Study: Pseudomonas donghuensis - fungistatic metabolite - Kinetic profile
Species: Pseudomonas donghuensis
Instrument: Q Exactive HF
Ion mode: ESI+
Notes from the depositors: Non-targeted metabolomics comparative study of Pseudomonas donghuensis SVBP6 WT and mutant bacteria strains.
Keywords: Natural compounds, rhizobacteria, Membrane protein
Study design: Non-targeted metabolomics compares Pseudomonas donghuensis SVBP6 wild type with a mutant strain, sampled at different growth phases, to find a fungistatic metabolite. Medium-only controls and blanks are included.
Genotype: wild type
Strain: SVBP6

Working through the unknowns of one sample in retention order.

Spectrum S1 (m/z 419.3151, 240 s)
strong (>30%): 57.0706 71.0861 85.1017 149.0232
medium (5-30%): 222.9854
C26H43O4+; most likely C26H42O4 as [M+H]+. No structure assigned.
Annotated peaks: 57.0706: C4H9+; 71.0861: C5H11+; 85.1017: C6H13+; 149.0232: C8H5O3+
Structure candidates for C26H42O4 [M+H]+, most likely first: Diisononyl phthalate, CC(C)CCCCCCOC(=O)c1ccccc1C(=O)OCCCCCCC(C)C (0.30); Bis(3,5,5-trimethylhexyl) phthalate, CC(CCOC(=O)c1ccccc1C(=O)OCCC(C)CC(C)(C)C)CC(C)(C)C (0.05); bis(2,4-dimethylheptyl) benzene-1,2-dicarboxylate, CCCC(C)CC(C)COC(=O)c1ccccc1C(=O)OCC(C)CC(C)CCC (0.03); something else (0.62)

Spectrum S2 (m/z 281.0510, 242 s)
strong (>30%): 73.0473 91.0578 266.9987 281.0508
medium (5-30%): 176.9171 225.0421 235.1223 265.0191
Reads as siloxane background ion.

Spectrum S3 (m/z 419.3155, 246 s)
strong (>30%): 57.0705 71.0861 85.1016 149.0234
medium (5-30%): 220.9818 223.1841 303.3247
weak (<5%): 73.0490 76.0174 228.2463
C26H43O4+; most likely C26H42O4 as [M+H]+. No structure assigned. Likely class: Benzene and substituted derivatives.
Annotated peaks: 57.0705: C4H9+; 71.0861: C5H11+; 85.1016: C6H13+; 149.0234: C8H5O3+
Structure candidates for C26H42O4 [M+H]+, most likely first: Diisononyl phthalate, CC(C)CCCCCCOC(=O)c1ccccc1C(=O)OCCCCCCC(C)C (0.30); Bis(3,5,5-trimethylhexyl) phthalate, CC(CCOC(=O)c1ccccc1C(=O)OCCC(C)CC(C)(C)C)CC(C)(C)C (0.05); bis(2,4-dimethylheptyl) benzene-1,2-dicarboxylate, CCCC(C)CC(C)COC(=O)c1ccccc1C(=O)OCC(C)CC(C)CCC (0.03); something else (0.62)

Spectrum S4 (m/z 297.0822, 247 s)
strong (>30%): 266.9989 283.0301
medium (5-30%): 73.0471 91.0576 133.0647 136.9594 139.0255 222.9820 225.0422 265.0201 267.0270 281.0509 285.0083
Likely iron adduct ion: FeC10H25O4S+.

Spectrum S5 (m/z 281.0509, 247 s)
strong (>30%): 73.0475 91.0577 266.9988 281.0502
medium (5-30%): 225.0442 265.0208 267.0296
Reads as siloxane background ion.

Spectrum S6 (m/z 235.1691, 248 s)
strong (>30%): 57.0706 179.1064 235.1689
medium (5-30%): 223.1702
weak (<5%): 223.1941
Tentatively 3,5-Ditert-butyl-4-hydroxybenzaldehyde, CC(C)(C)c1cc(C=O)cc(C(C)(C)C)c1O or a related isomer (C15H22O2, [M+H]+).
Annotated peaks: 57.0706: C4H9+; 179.1064: C11H15O2+ (loss of C4H8); 235.1689: C15H23O2+ precursor
Structure candidates for C15H22O2 [M+H]+, most likely first: 3,5-Ditert-butyl-4-hydroxybenzaldehyde, CC(C)(C)c1cc(C=O)cc(C(C)(C)C)c1O (0.48); 3,5-Di-tert-butylsalicylaldehyde, CC(C)(C)c1cc(C=O)c(O)c(C(C)(C)C)c1 (0.07); something else (0.45)

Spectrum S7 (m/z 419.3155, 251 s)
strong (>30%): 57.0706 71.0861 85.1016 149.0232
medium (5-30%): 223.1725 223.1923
C26H43O4+; most likely C26H42O4 as [M+H]+. No structure assigned.
Annotated peaks: 57.0706: C4H9+; 71.0861: C5H11+; 85.1016: C6H13+; 149.0232: C8H5O3+
Structure candidates for C26H42O4 [M+H]+, most likely first: Diisononyl phthalate, CC(C)CCCCCCOC(=O)c1ccccc1C(=O)OCCCCCCC(C)C (0.30); Bis(3,5,5-trimethylhexyl) phthalate, CC(CCOC(=O)c1ccccc1C(=O)OCCC(C)CC(C)(C)C)CC(C)(C)C (0.05); bis(2,4-dimethylheptyl) benzene-1,2-dicarboxylate, CCCC(C)CC(C)COC(=O)c1ccccc1C(=O)OCC(C)CC(C)CCC (0.03); something else (0.62)

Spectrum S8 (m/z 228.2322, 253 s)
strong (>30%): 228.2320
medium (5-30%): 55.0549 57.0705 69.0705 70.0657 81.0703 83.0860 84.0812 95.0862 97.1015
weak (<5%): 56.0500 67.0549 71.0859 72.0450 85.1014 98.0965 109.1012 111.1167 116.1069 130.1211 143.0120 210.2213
C14H30NO+; most likely C14H29NO as [M+H]+. No structure assigned.
Annotated peaks: 55.0549: C4H7+; 56.0500: C3H6N+; 57.0705: C4H9+; 67.0549: C5H7+; 69.0705: C5H9+; 70.0657: C4H8N+; 71.0859: C5H11+; 72.0450: C3H6NO+; 81.0703: C6H9+; 83.0860: C6H11+; 84.0812: C5H10N+; 85.1014: C6H13+; 95.0862: C7H11+; 97.1015: C7H13+; 98.0965: C6H12N+; 109.1012: C8H13+; 111.1167: C8H15+; 116.1069: C6H14NO+; 210.2213: C14H28N+ (loss of H2O); 228.2320: C14H30NO+ precursor

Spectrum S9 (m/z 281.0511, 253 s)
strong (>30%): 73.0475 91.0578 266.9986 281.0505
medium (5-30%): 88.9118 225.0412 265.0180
Reads as siloxane background ion.

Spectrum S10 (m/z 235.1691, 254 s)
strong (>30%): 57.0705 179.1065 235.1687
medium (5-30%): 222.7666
[M+H]+ of C15H22O2; probably 3,5-Ditert-butyl-4-hydroxybenzaldehyde, CC(C)(C)c1cc(C=O)cc(C(C)(C)C)c1O or a near isomer.
Annotated peaks: 57.0705: C4H9+; 179.1065: C11H15O2+ (loss of C4H8); 235.1687: C15H23O2+ precursor
Structure candidates for C15H22O2 [M+H]+, most likely first: 3,5-Ditert-butyl-4-hydroxybenzaldehyde, CC(C)(C)c1cc(C=O)cc(C(C)(C)C)c1O (0.48); 3,5-Di-tert-butylsalicylaldehyde, CC(C)(C)c1cc(C=O)c(O)c(C(C)(C)C)c1 (0.11); something else (0.41)

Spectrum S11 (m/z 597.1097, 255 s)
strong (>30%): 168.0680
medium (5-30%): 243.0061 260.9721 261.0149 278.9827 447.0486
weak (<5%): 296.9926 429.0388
No annotation.

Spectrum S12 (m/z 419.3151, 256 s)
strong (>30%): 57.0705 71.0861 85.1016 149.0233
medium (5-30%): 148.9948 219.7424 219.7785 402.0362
C26H43O4+; most likely C26H42O4 as [M+H]+. No structure assigned. Likely class: Benzene and substituted derivatives.
Annotated peaks: 57.0705: C4H9+; 71.0861: C5H11+; 85.1016: C6H13+; 149.0233: C8H5O3+
Structure candidates for C26H42O4 [M+H]+, most likely first: Diisononyl phthalate, CC(C)CCCCCCOC(=O)c1ccccc1C(=O)OCCCCCCC(C)C (0.30); Bis(3,5,5-trimethylhexyl) phthalate, CC(CCOC(=O)c1ccccc1C(=O)OCCC(C)CC(C)(C)C)CC(C)(C)C (0.05); bis(2,4-dimethylheptyl) benzene-1,2-dicarboxylate, CCCC(C)CC(C)COC(=O)c1ccccc1C(=O)OCC(C)CC(C)CCC (0.03); something else (0.62)

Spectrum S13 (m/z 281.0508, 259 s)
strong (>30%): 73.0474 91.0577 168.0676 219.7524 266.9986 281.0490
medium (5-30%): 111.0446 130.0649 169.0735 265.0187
Reads as siloxane background ion.

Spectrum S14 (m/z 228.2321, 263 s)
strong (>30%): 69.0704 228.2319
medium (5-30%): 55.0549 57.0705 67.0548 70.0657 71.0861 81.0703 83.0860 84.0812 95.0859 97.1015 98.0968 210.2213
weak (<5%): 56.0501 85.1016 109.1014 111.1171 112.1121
C14H30NO+; most likely C14H29NO as [M+H]+. No structure assigned.
Annotated peaks: 55.0549: C4H7+; 56.0501: C3H6N+; 57.0705: C4H9+; 67.0548: C5H7+; 69.0704: C5H9+; 70.0657: C4H8N+; 71.0861: C5H11+; 81.0703: C6H9+; 83.0860: C6H11+; 84.0812: C5H10N+; 85.1016: C6H13+; 95.0859: C7H11+; 97.1015: C7H13+; 98.0968: C6H12N+; 109.1014: C8H13+; 111.1171: C8H15+; 210.2213: C14H28N+ (loss of H2O); 228.2319: C14H30NO+ precursor

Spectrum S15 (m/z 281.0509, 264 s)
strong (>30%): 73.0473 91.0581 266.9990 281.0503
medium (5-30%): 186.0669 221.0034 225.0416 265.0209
Reads as siloxane background ion.

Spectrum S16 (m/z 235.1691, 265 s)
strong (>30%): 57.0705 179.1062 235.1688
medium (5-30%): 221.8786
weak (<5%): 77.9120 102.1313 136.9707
Tentatively 3,5-Ditert-butyl-4-hydroxybenzaldehyde, CC(C)(C)c1cc(C=O)cc(C(C)(C)C)c1O (C15H22O2, [M+H]+).
Annotated peaks: 57.0705: C4H9+; 179.1062: C11H15O2+ (loss of C4H8); 235.1688: C15H23O2+ precursor
Structure candidates for C15H22O2 [M+H]+, most likely first: 3,5-Ditert-butyl-4-hydroxybenzaldehyde, CC(C)(C)c1cc(C=O)cc(C(C)(C)C)c1O (0.52); 3,5-Di-tert-butylsalicylaldehyde, CC(C)(C)c1cc(C=O)c(O)c(C(C)(C)C)c1 (0.04); something else (0.44)

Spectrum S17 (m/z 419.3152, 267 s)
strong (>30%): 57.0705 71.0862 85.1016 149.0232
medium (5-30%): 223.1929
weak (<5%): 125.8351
C26H43O4+; most likely C26H42O4 as [M+H]+. No structure assigned. Likely class: Benzene and substituted derivatives.
Annotated peaks: 57.0705: C4H9+; 71.0862: C5H11+; 85.1016: C6H13+; 149.0232: C8H5O3+
Structure candidates for C26H42O4 [M+H]+, most likely first: Diisononyl phthalate, CC(C)CCCCCCOC(=O)c1ccccc1C(=O)OCCCCCCC(C)C (0.30); Bis(3,5,5-trimethylhexyl) phthalate, CC(CCOC(=O)c1ccccc1C(=O)OCCC(C)CC(C)(C)C)CC(C)(C)C (0.05); bis(2,4-dimethylheptyl) benzene-1,2-dicarboxylate, CCCC(C)CC(C)COC(=O)c1ccccc1C(=O)OCC(C)CC(C)CCC (0.03); something else (0.62)

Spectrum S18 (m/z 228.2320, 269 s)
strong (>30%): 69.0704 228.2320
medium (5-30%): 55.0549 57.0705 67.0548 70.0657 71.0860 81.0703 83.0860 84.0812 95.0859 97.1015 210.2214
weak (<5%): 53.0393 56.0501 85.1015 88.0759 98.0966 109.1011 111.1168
C14H30NO+; most likely C14H29NO as [M+H]+. No structure assigned.
Annotated peaks: 55.0549: C4H7+; 56.0501: C3H6N+; 57.0705: C4H9+; 67.0548: C5H7+; 69.0704: C5H9+; 70.0657: C4H8N+; 71.0860: C5H11+; 81.0703: C6H9+; 83.0860: C6H11+; 84.0812: C5H10N+; 85.1015: C6H13+; 95.0859: C7H11+; 97.1015: C7H13+; 98.0966: C6H12N+; 109.1011: C8H13+; 111.1168: C8H15+; 210.2214: C14H28N+ (loss of H2O); 228.2320: C14H30NO+ precursor

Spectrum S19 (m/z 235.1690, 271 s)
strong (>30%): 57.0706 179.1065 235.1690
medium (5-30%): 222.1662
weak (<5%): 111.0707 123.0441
C15H23O2+; most likely C15H22O2 as [M+H]+. No structure assigned.
Annotated peaks: 57.0706: C4H9+; 123.0441: C7H7O2+; 179.1065: C11H15O2+ (loss of C4H8); 235.1690: C15H23O2+ precursor
Structure candidates for C15H22O2 [M+H]+, most likely first: Petasol, C=C(C)C1CC2(C)C(=CC1=O)CCC(O)C2C (0.42); 3,5-Ditert-butyl-4-hydroxybenzaldehyde, CC(C)(C)c1cc(C=O)cc(C(C)(C)C)c1O (0.16); 3,5-Di-tert-butylsalicylaldehyde, CC(C)(C)c1cc(C=O)c(O)c(C(C)(C)C)c1 (0.04); something else (0.38)
